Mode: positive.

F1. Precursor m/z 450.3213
{"x": [355.2637, 159.1172, 337.2533, 161.1328, 147.1172, 173.1329, 319.2428, 373.2745, 81.0706, 213.1642, 137.0462, 199.1487, 135.1172, 145.1015, 207.1384, 175.1484, 193.1229, 121.1016], "relInt": [1.00, 0.24, 0.23, 0.15, 0.10, 0.10, 0.09, 0.09, 0.09, 0.08, 0.08, 0.07, 0.07, 0.07, 0.06, 0.06, 0.06, 0.06], "assignment": ["C24H35O2+ loss of C2H9NO3", "C12H15+", "C24H33O+", "C12H17+", "C11H15+", "C13H17+", "C24H31+", "C24H37O3+ loss of C2H7NO2", "C6H9+", "C16H21+", "", "C15H19+", "C10H15+", "C11H13+", "C13H19O2+", "C13H19+", "C12H17O2+", "C9H13+"]}
Result: Likely formula C26H40O5 ([M+NH4]+, ion C26H44NO5+). Likely class: Steroids and steroid derivatives. Elutes at 13.1 min.
Ranked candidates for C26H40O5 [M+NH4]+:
- 0.10 CC(=O)OC1CCC2(C)C(CC(=O)C3C2CCC2(C)C(C(C)CCC(=O)O)CCC32)C1
- 0.04 CC(=O)OC1CCC2(C)C(C1)C(=O)CC1C2CCC2(C)C(C(C)CCC(=O)O)CCC12 (in silico)
- 0.86 other

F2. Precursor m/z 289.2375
{"x": [97.1017, 95.0861, 69.0707, 83.0862, 81.0705, 217.1954, 135.1171, 121.1015, 109.1016, 93.0705, 111.1173, 133.1015, 147.1171, 161.1327, 235.2059, 107.0860, 123.1172, 119.0859], "relInt": [1.00, 0.84, 0.83, 0.81, 0.70, 0.69, 0.67, 0.64, 0.49, 0.48, 0.47, 0.43, 0.40, 0.37, 0.37, 0.29, 0.28, 0.27], "assignment": ["C7H13+", "C7H11+", "C5H9+", "C6H11+", "C6H9+", "C16H25+ loss of H8O4", "C10H15+", "C9H13+", "C8H13+", "C7H9+", "C8H15+", "C10H13+", "C11H15+", "", "C16H27O+ loss of 3 H2O", "C8H11+", "C9H15+", "C9H11+"]}
Result: Likely formula C16H32O4 ([M+H]+, ion C16H33O4+). Likely class: Fatty Acyls. Elutes at 13.1 min.
Ranked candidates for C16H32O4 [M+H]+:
- 0.13 10,16-dihydroxyhexadecanoic acid, O=C(O)CCCCCCCCC(O)CCCCCCO
- 0.05 9,16-dihydroxy-palmitic acid, O=C(O)CCCCCCCC(O)CCCCCCCO
- 0.03 11,16-dihydroxyhexadecanoic acid, O=C(O)CCCCCCCCCC(O)CCCCCO
- 0.79 other

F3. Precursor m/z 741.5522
{"x": [279.2326, 81.0707, 95.0862, 261.2220, 123.1173, 113.0966, 297.2432, 109.1017, 149.1329, 195.1386, 243.2113, 137.1329, 67.0551, 141.1278, 133.1017, 121.1016, 135.1173, 85.1019], "relInt": [1.00, 0.22, 0.21, 0.20, 0.19, 0.14, 0.14, 0.12, 0.11, 0.10, 0.10, 0.10, 0.10, 0.09, 0.06, 0.06, 0.05, 0.05], "assignment": ["C18H31O2+", "C6H9+", "C7H11+", "C18H29O+", "C9H15+", "C7H13O+", "C18H33O3+", "C8H13+", "C11H17+", "C12H19O2+", "C18H27+", "C10H17+", "C5H7+", "C9H17O+", "C10H13+", "C9H13+", "C10H15+", "C6H13+"]}
Result: Ion formula probably C42H77O10+. Elutes at 13.1 min.

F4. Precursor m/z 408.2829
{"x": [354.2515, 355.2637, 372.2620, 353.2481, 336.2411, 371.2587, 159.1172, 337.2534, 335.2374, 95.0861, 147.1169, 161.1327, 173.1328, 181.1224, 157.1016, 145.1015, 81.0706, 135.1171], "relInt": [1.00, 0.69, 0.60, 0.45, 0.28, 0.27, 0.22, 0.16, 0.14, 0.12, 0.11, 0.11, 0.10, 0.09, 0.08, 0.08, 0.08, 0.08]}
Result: Losses from the precursor: 2 H2O to 372.2620, 3 H2O to 354.2515. Fragments with one fitting formula: 173.1328 C13H17+, 161.1327 C12H17+, 159.1172 C12H15+, 157.1016 C12H13+, 147.1169 C11H15+, 145.1015 C11H13+, 135.1171 C10H15+, 95.0861 C7H11+, 81.0706 C6H9+. Elutes at 13.1 min.

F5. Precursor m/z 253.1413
{"x": [253.1415, 137.0965, 147.1172, 107.0861, 109.1017, 95.0862, 121.1016, 167.1071, 81.0707, 105.0705, 149.0964, 123.0809, 71.0500, 119.0860, 145.1016, 69.0707, 93.0705, 175.1123], "relInt": [1.00, 0.55, 0.48, 0.46, 0.31, 0.30, 0.29, 0.28, 0.26, 0.24, 0.22, 0.22, 0.21, 0.21, 0.16, 0.16, 0.15, 0.15], "assignment": ["C12H22NaO4+ (precursor)", "C9H13O+", "C11H15+", "C8H11+", "C8H13+", "C7H11+", "C9H13+", "C10H15O2+ loss of C2H7NaO2", "C6H9+", "C8H9+", "C10H13O+", "C8H11O+", "C4H7O+", "C9H11+", "C11H13+", "C5H9+", "C7H9+", "C12H15O+ loss of H7NaO3"]}
Result: Ion formula probably C12H22NaO4+. This scan alone may not settle the call. Elutes at 13.0 min.

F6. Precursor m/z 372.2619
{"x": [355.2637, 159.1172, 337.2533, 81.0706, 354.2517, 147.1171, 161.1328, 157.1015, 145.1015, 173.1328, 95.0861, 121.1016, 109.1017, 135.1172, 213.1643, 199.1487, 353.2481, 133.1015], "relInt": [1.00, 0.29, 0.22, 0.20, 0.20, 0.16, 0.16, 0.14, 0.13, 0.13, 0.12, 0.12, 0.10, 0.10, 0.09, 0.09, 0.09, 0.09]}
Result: Ion formula probably C24H35O3+. The selected precursor is its M+1 isotope peak. Elutes at 13.1 min.

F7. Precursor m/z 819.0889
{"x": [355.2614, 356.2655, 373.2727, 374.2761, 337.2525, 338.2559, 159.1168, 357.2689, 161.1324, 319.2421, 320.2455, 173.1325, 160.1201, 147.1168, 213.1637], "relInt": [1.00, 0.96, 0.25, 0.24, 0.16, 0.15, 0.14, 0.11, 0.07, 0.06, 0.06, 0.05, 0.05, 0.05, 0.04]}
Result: Fragments with one fitting formula: 173.1325 C13H17+, 161.1324 C12H17+, 159.1168 C12H15+. Elutes at 13.0 min.

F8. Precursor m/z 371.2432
{"x": [121.1016, 285.0106, 91.0582, 73.0476, 317.2113, 181.1228, 299.2012, 95.0862, 109.1017, 123.1173, 137.0964, 81.0706, 353.2484, 107.0861, 223.1696, 153.0914, 135.1171, 153.1279], "relInt": [1.00, 0.76, 0.63, 0.60, 0.53, 0.49, 0.46, 0.45, 0.42, 0.38, 0.38, 0.37, 0.37, 0.36, 0.33, 0.32, 0.31, 0.31], "assignment": ["C9H13+", "", "", "", "C20H29O3+ loss of 3 H2O", "C11H17O2+", "C20H27O2+ loss of H8O4", "C7H11+", "C8H13+", "C9H15+", "C9H13O+", "C6H9+", "", "C8H11+", "C14H23O2+", "C9H13O2+", "C10H15+", "C10H17O+"]}
Result: Ion formula probably C20H35O6+. Elutes at 13.1 min.

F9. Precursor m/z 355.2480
{"x": [159.1171, 161.1327, 337.2536, 81.0706, 173.1328, 213.1642, 147.1171, 145.1015, 199.1486, 95.0861, 121.1016, 107.0860, 133.1015, 135.1171, 105.0704, 185.1329, 175.1485, 109.1017], "relInt": [1.00, 0.50, 0.48, 0.45, 0.38, 0.37, 0.35, 0.34, 0.30, 0.28, 0.28, 0.26, 0.26, 0.25, 0.23, 0.23, 0.22, 0.21], "assignment": ["C12H15+", "C12H17+", "", "C6H9+", "C13H17+", "", "C11H15+", "C11H13+", "", "C7H11+", "C9H13+", "C8H11+", "C10H13+", "C10H15+", "C8H9+", "C14H17+", "C13H19+", "C8H13+"]}
Result: Likely formula C20H34O5 ([M+H]+, ion C20H35O5+). This scan alone may not settle the call. Elutes at 13.1 min.

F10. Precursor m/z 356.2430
{"x": [320.2208, 159.1171, 81.0706, 160.1204, 161.1327, 147.1170, 173.1328, 145.1014, 95.0861, 199.1484, 338.2305, 107.0860, 213.1641, 214.1675, 162.1360, 105.0704, 133.1015, 121.1015], "relInt": [1.00, 0.74, 0.40, 0.39, 0.37, 0.26, 0.25, 0.24, 0.23, 0.21, 0.21, 0.20, 0.20, 0.20, 0.20, 0.20, 0.20, 0.19], "assignment": ["", "C12H15+", "C6H9+", "", "C12H17+", "C11H15+", "C13H17+", "C11H13+", "C7H11+", "", "", "C8H11+", "C16H21+", "", "", "C8H9+", "C10H13+", "C9H13+"]}
Result: Composition C19H34NO5+; not identified further. Elutes at 13.1 min.

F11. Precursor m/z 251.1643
{"x": [183.0533, 182.0499, 135.1171, 93.0705, 107.0860, 95.0861, 69.0707, 109.1017, 195.0533, 184.0455, 145.1014, 215.1073, 81.0707, 233.1538, 121.1016, 187.1123, 223.0950, 187.1486], "relInt": [1.00, 0.94, 0.36, 0.28, 0.25, 0.24, 0.22, 0.21, 0.20, 0.19, 0.19, 0.18, 0.18, 0.17, 0.16, 0.16, 0.16, 0.15], "assignment": ["", "", "C10H15+", "C7H9+", "C8H11+", "C7H11+", "C5H9+", "C8H13+", "", "", "C11H13+", "", "C6H9+", "C15H21O2+ loss of H2O", "C9H13+", "C13H15O+ loss of C2H8O2", "", "C14H19+ loss of CH2O2 + H2O"]}
Result: Likely formula C15H22O3 ([M+H]+, ion C15H23O3+). Elutes at 13.0 min.

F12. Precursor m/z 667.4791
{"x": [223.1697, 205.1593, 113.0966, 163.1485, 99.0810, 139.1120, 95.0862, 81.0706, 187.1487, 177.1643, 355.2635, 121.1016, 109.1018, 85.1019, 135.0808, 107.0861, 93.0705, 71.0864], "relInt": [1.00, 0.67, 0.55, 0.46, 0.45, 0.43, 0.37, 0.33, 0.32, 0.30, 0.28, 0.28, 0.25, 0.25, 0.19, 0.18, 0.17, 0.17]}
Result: Ranked ion formulas (unconfirmed): C38H67O9+, score 0.80. If right, neutral C38H66O9, [M+H]+. Assuming C38H67O9+: peaks explained: 355.2635 C24H35O2+, 223.1697 C14H23O2+, 205.1593 C14H21O+, 187.1487 C14H19+, 177.1643 C13H21+, 163.1485 C12H19+, 139.1120 C9H15O+, 135.0808 C9H11O+, 121.1016 C9H13+, 113.0966 C7H13O+, 109.1018 C8H13+, 107.0861 C8H11+, 99.0810 C6H11O+, 95.0862 C7H11+, 93.0705 C7H9+, 85.1019 C6H13+, 81.0706 C6H9+, 71.0864 C5H11+. Elutes at 13.0 min.

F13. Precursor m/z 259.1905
{"x": [113.0965, 99.0811, 139.1121, 121.1016, 95.0862, 71.0864, 85.1019, 81.0706, 163.1485, 93.0705, 107.0860, 205.1591, 109.1017, 67.0551, 135.0807, 179.1436, 187.1486, 79.0550], "relInt": [1.00, 1.00, 0.94, 0.85, 0.82, 0.78, 0.78, 0.62, 0.59, 0.58, 0.56, 0.53, 0.44, 0.38, 0.36, 0.35, 0.34, 0.33], "assignment": ["C7H13O+", "C6H11O+", "C9H15O+", "C9H13+", "C7H11+", "C5H11+", "C6H13+", "C6H9+", "C12H19+ loss of C2H8O4", "C7H9+", "C8H11+", "C14H21O+ loss of 3 H2O", "C8H13+", "C5H7+", "C9H11O+", "C12H19O+ loss of C2H8O3", "C14H19+ loss of H8O4", "C6H7+"]}
Result: A weak lead: FA 14:1;O2, C14H26O4, [M+H]+. Elutes at 13.0 min.

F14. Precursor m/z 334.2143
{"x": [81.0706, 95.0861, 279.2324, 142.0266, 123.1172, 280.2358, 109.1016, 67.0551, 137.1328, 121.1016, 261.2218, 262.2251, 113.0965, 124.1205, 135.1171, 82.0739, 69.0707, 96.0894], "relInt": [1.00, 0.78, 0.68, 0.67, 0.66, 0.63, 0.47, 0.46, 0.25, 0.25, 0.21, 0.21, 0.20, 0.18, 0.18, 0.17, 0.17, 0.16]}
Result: Fragments with one fitting formula: 137.1328 C10H17+, 135.1171 C10H15+, 123.1172 C9H15+, 121.1016 C9H13+, 109.1016 C8H13+, 95.0861 C7H11+, 81.0706 C6H9+, 69.0707 C5H9+, 67.0551 C5H7+. Elutes at 13.1 min.

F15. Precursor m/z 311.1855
{"x": [275.2011, 95.0862, 81.0706, 109.1018, 107.0861, 123.0809, 147.1172, 111.0810, 93.0706, 293.2118, 133.1016, 119.0860, 121.1017, 125.0965, 97.0655, 149.0966, 99.0811, 151.1121], "relInt": [1.00, 0.56, 0.50, 0.49, 0.45, 0.44, 0.42, 0.41, 0.40, 0.35, 0.34, 0.32, 0.31, 0.31, 0.28, 0.25, 0.25, 0.25], "assignment": ["", "C7H11+", "C6H9+", "C8H13+", "C8H11+", "C8H11O+", "C11H15+", "C7H11O+", "C7H9+", "", "C10H13+", "C9H11+", "C9H13+", "C8H13O+", "C6H9O+", "C10H13O+", "C6H11O+", "C10H15O+"]}
Result: Ion formula probably C17H27O5+. Elutes at 13.1 min.

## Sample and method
Species: Mus musculus
MS platform: Q-Exactive
Study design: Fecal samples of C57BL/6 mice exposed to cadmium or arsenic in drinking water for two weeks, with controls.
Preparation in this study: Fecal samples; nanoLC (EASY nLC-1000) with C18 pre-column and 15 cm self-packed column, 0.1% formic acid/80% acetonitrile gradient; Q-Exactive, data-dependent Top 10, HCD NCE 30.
Time: 2 weeks exposure
Medium: drinking water
Method: nanoLC Q-Exactive positive DDA
Material: feces
Strain: C57BL/6
Project: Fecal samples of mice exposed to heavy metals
